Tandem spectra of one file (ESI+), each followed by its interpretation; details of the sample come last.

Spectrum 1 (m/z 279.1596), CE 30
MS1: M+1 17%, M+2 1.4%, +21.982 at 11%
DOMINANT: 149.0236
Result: Tentatively Dibutyl phthalate, CCCCOC(=O)c1ccccc1C(=O)OCCCC or a related isomer (C16H22O4, [M+H]+). Estimated probability 0.63. Retention time: 529 s.
Peak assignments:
  149.0236: C8H5O3+
Candidates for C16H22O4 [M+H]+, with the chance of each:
  0.48 Dibutyl phthalate, CCCCOC(=O)c1ccccc1C(=O)OCCCC
  0.07 Diisobutyl phthalate, CC(C)COC(=O)c1ccccc1C(=O)OCC(C)C
  0.06 Octyl hydrogen phthalate, CCCCCCCCOC(=O)c1ccccc1C(=O)O
  0.39 none of these

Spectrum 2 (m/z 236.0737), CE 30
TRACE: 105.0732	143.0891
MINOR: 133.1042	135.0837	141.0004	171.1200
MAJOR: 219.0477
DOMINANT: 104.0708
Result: Tentative composition C12H14NO2S+. This ion alone may not settle the call. Estimated probability 0.65. The spectrum may be mixed. Retention time: 529 s.
Peak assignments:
  141.0004: C6H5O2S+ loss of C6H9N
  219.0477: C12H11O2S+ loss of NH3

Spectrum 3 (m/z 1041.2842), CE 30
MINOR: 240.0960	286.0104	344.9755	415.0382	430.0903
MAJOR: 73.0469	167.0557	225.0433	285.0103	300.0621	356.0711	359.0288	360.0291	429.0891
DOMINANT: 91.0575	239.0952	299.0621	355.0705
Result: Likely siloxane background ion. Estimated probability 0.95. Retention time: 520 s.

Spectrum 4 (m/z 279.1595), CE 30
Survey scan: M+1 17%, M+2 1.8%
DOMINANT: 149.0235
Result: Tentatively Dibutyl phthalate, CCCCOC(=O)c1ccccc1C(=O)OCCCC or a related isomer (C16H22O4, [M+H]+). Likely class: Benzene and substituted derivatives. Estimated probability 0.61. Retention time: 516 s.
Peak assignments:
  149.0235: C8H5O3+
Candidates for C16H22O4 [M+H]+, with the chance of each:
  0.47 Dibutyl phthalate, CCCCOC(=O)c1ccccc1C(=O)OCCCC
  0.06 Diisobutyl phthalate, CC(C)COC(=O)c1ccccc1C(=O)OCC(C)C
  0.05 Octyl hydrogen phthalate, CCCCCCCCOC(=O)c1ccccc1C(=O)O
  0.42 none of these

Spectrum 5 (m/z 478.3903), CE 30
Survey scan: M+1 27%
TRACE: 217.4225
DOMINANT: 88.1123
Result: Tentative composition C29H52NO4+. Likely class: Steroids and steroid derivatives. Estimated probability 0.63. Retention time: 528 s.
Peak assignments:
  88.1123: C5H14N+

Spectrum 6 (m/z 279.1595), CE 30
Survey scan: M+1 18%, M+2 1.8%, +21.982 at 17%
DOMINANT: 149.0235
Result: Tentatively Dibutyl phthalate, CCCCOC(=O)c1ccccc1C(=O)OCCCC or a related isomer (C16H22O4, [M+H]+). Likely class: Benzene and substituted derivatives. Estimated probability 0.62. Retention time: 519 s.
Peak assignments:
  149.0235: C8H5O3+
Candidates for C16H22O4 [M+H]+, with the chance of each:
  0.48 Dibutyl phthalate, CCCCOC(=O)c1ccccc1C(=O)OCCCC
  0.07 Diisobutyl phthalate, CC(C)COC(=O)c1ccccc1C(=O)OCC(C)C
  0.05 Octyl hydrogen phthalate, CCCCCCCCOC(=O)c1ccccc1C(=O)O
  0.40 none of these

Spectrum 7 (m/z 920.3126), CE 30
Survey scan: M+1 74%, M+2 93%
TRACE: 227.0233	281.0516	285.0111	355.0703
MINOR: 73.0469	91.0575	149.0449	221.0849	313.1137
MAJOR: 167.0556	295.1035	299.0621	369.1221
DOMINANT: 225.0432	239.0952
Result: Likely siloxane background ion. Estimated probability 0.95. Retention time: 523 s.

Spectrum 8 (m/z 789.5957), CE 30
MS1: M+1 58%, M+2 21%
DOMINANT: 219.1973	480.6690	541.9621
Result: Tentative composition C53H82KO2+. This ion alone may not settle the call. Retention time: 523 s.

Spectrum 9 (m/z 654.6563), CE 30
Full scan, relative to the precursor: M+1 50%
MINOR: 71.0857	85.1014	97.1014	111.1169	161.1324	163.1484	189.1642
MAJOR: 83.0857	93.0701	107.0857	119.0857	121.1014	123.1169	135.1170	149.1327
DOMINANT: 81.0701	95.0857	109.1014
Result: Tentative composition C45H84NO+. Estimated probability 0.76. Retention time: 527 s.
Peak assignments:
  71.0857: C5H11+
  81.0701: C6H9+
  83.0857: C6H11+
  85.1014: C6H13+
  93.0701: C7H9+
  95.0857: C7H11+
  97.1014: C7H13+
  107.0857: C8H11+
  109.1014: C8H13+
  111.1169: C8H15+
  119.0857: C9H11+
  121.1014: C9H13+
  123.1169: C9H15+
  135.1170: C10H15+
  149.1327: C11H17+
  161.1324: C12H17+
  163.1484: C12H19+
  189.1642: C14H21+
Candidates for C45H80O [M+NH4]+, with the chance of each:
  0.14 CC(=CCO)CCC=C(C)CCC=C(C)CCC=C(C)CCC=C(C)CCC=C(C)CCCC(C)CCCC(C)CCCC(C)C
  0.12 CCCCCCCCC=CCCCCCCCCCC(C)CCCC(C)C1CCC2C3CC=C4CC(O)CCC4(C)C3CCC12C
  0.74 none of these

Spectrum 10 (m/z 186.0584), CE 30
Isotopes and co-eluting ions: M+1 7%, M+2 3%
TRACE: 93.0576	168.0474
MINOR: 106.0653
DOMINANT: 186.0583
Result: Tentative composition C8H12NO2S+. This spectrum alone may not be enough to confirm it. Estimated probability 0.77. Retention time: 516 s.
Peak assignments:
  93.0576: C6H7N+•
  106.0653: C7H8N+ loss of CH4O2S
  168.0474: C8H10NOS+ loss of H2O
  186.0583: C8H12NO2S+ precursor

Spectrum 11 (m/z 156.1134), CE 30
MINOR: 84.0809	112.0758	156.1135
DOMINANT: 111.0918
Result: C7H14N3O+; most likely C7H13N3O as [M+H]+. No structure assigned. Likely class: Carboxylic acids and derivatives. Estimated probability 0.71. Retention time: 518 s.
Peak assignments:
  84.0809: C5H10N+ loss of C2H4N2O
  111.0918: C6H11N2+ loss of CH3NO
  112.0758: C6H10NO+ loss of CH4N2
  156.1135: C7H14N3O+ precursor

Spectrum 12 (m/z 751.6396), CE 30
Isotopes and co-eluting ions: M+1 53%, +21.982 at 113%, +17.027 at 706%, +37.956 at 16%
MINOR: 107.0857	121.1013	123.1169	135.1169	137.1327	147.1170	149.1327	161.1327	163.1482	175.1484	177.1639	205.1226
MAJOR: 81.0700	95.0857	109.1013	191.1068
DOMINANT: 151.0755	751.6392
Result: Tentative composition C53H83O2+. Likely class: Prenol lipids. Estimated probability 0.76. Retention time: 523 s.
Peak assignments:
  81.0700: C6H9+
  95.0857: C7H11+
  107.0857: C8H11+
  109.1013: C8H13+
  121.1013: C9H13+
  123.1169: C9H15+
  135.1169: C10H15+
  137.1327: C10H17+
  147.1170: C11H15+
  149.1327: C11H17+
  151.0755: C9H11O2+
  161.1327: C12H17+
  163.1482: C12H19+
  175.1484: C13H19+
  177.1639: C13H21+
  191.1068: C12H15O2+
  205.1226: C13H17O2+
  751.6392: C53H83O2+ precursor
Candidates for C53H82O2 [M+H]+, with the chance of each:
  0.08 plastochromanol 8, CC(C)=CCCC(C)=CCCC(C)=CCCC(C)=CCCC(C)=CCCC(C)=CCCC(C)=CCCC(C)=CCCC1(C)CCc2cc(O)c(C)c(C)c2O1
  0.08 plastoquinol-9, CC(C)=CCCC(C)=CCCC(C)=CCCC(C)=CCCC(C)=CCCC(C)=CCCC(C)=CCCC(C)=CCCC(C)=CCc1cc(O)c(C)c(C)c1O
  0.84 none of these

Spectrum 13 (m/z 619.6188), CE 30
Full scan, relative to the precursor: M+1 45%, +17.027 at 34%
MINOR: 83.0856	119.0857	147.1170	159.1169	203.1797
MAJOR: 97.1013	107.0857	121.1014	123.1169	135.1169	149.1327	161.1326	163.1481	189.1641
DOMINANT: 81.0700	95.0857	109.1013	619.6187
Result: Formula candidates: C45H79+ 0.72. Top candidate: [M+H]+ of C45H78. Assuming C45H79+: assigned ions: 203.1797 C15H23+, 189.1641 C14H21+, 163.1481 C12H19+, 161.1326 C12H17+, 159.1169 C12H15+, 149.1327 C11H17+, 147.1170 C11H15+, 135.1169 C10H15+, 123.1169 C9H15+, 121.1014 C9H13+, 119.0857 C9H11+, 109.1013 C8H13+, 107.0857 C8H11+, 97.1013 C7H13+, 95.0857 C7H11+, 83.0856 C6H11+, 81.0700 C6H9+. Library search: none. Retention time: 527 s.

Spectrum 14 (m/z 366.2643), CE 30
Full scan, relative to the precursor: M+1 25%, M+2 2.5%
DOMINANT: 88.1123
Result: Tentative composition C21H36NO4+. Estimated probability 0.73. Retention time: 525 s.
Peak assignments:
  88.1123: C5H14N+

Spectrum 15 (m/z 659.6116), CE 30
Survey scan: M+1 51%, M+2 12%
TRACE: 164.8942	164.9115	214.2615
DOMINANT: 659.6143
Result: Tentative composition C45H80NaO+. This ion alone may not settle the call. Retention time: 527 s.

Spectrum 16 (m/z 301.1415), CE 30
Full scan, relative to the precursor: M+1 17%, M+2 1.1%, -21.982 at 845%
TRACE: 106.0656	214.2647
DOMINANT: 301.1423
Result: Tentative composition C16H22NaO4+. A better scan would help confirm this. Retention time: 517 s.

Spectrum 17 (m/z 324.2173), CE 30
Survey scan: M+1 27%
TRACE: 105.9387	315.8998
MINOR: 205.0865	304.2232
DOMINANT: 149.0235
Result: C18H30NO4+; most likely C18H26O4 as [M+NH4]+. No structure assigned. Likely class: Benzene and substituted derivatives. Estimated probability 0.96. Retention time: 516 s.
Peak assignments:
  149.0235: C8H5O3+
Candidates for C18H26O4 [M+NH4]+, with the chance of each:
  0.13 1-O-butyl 2-O-hexyl benzene-1,2-dicarboxylate, CCCCCCOC(=O)c1ccccc1C(=O)OCCCC
  0.87 none of these

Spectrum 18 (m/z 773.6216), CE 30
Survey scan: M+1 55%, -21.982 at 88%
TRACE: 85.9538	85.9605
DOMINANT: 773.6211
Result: Tentative composition C53H82NaO2+. This ion alone may not settle the call. Retention time: 523 s.

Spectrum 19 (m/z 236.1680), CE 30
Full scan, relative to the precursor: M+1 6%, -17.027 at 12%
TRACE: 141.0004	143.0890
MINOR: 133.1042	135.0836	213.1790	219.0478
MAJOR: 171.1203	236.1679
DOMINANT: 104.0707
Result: Small ions: 104.0707 C4H10NO2+. Formula candidates: C11H26NO2S+ 0.45. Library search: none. Retention time: 523 s.

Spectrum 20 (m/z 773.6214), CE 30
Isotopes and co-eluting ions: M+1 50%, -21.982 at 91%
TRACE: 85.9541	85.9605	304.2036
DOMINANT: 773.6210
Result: Tentative composition C53H82NaO2+. This ion alone may not settle the call. Retention time: 521 s.

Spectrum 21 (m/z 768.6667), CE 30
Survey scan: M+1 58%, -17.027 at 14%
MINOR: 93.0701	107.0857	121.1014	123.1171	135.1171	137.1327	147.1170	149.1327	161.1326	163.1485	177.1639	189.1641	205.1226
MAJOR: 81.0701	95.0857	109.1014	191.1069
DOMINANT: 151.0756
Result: C53H86NO2+; most likely C53H82O2 as [M+NH4]+. No structure assigned. Estimated probability 0.75. Retention time: 523 s.
Peak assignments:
  81.0701: C6H9+
  93.0701: C7H9+
  95.0857: C7H11+
  107.0857: C8H11+
  109.1014: C8H13+
  121.1014: C9H13+
  123.1171: C9H15+
  135.1171: C10H15+
  137.1327: C10H17+
  147.1170: C11H15+
  149.1327: C11H17+
  151.0756: C9H11O2+
  161.1326: C12H17+
  163.1485: C12H19+
  177.1639: C13H21+
  189.1641: C14H21+
  191.1069: C12H15O2+
  205.1226: C13H17O2+
Candidates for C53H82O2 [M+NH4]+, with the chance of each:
  0.25 plastochromanol 8, CC(C)=CCCC(C)=CCCC(C)=CCCC(C)=CCCC(C)=CCCC(C)=CCCC(C)=CCCC(C)=CCCC1(C)CCc2cc(O)c(C)c(C)c2O1
  0.22 plastoquinol-9, CC(C)=CCCC(C)=CCCC(C)=CCCC(C)=CCCC(C)=CCCC(C)=CCCC(C)=CCCC(C)=CCCC(C)=CCc1cc(O)c(C)c(C)c1O
  0.53 none of these

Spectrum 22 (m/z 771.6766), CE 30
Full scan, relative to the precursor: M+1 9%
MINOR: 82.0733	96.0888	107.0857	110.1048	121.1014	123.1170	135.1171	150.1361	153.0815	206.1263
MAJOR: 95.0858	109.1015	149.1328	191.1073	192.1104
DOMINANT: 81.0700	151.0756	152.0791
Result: Small ions: 151.0756 C9H11O2+, 149.1328 C11H17+, 135.1171 C10H15+, 123.1170 C9H15+, 121.1014 C9H13+, 109.1015 C8H13+, 107.0857 C8H11+, 95.0858 C7H11+, 81.0700 C6H9+. No formula scored well. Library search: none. Retention time: 522 s.

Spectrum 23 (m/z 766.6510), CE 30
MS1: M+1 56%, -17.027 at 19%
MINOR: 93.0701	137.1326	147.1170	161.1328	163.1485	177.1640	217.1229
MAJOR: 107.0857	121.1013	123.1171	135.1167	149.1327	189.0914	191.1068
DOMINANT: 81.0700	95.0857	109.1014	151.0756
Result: Tentatively Plastoquinone, CC(C)=CCCC(C)=CCCC(C)=CCCC(C)=CCCC(C)=CCCC(C)=CCCC(C)=CCCC(C)=CCCC(C)=CCC1=CC(=O)C(C)=C(C)C1=O (C53H80O2, [M+NH4]+). Estimated probability 0.67. Retention time: 515 s.
Peak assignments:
  81.0700: C6H9+
  93.0701: C7H9+
  95.0857: C7H11+
  107.0857: C8H11+
  109.1014: C8H13+
  121.1013: C9H13+
  123.1171: C9H15+
  135.1167: C10H15+
  137.1326: C10H17+
  147.1170: C11H15+
  149.1327: C11H17+
  151.0756: C9H11O2+
  161.1328: C12H17+
  163.1485: C12H19+
  177.1640: C13H21+
  189.0914: C12H13O2+
  191.1068: C12H15O2+
  217.1229: C14H17O2+
Candidates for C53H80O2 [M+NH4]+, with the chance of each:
  0.67 Plastoquinone, CC(C)=CCCC(C)=CCCC(C)=CCCC(C)=CCCC(C)=CCCC(C)=CCCC(C)=CCCC(C)=CCCC(C)=CCC1=CC(=O)C(C)=C(C)C1=O
  0.33 none of these

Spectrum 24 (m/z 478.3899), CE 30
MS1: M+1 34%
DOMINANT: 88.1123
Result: Tentative composition C29H52NO4+. Likely class: Steroids and steroid derivatives. Estimated probability 0.81. Retention time: 526 s.
Peak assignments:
  88.1123: C5H14N+

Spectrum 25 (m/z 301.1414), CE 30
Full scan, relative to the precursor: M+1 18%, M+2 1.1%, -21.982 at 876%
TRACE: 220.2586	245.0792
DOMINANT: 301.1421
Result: Tentative composition C16H22NaO4+. A better scan would help confirm this. Retention time: 519 s.

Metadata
Sample origin: Arabidopsis thaliana
MS platform: Thermo Q Exactive HF hybrid Orbitrap
Run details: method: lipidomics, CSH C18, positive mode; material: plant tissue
Data set: Arabidopsis Nit1 knockout metabolomics
Repository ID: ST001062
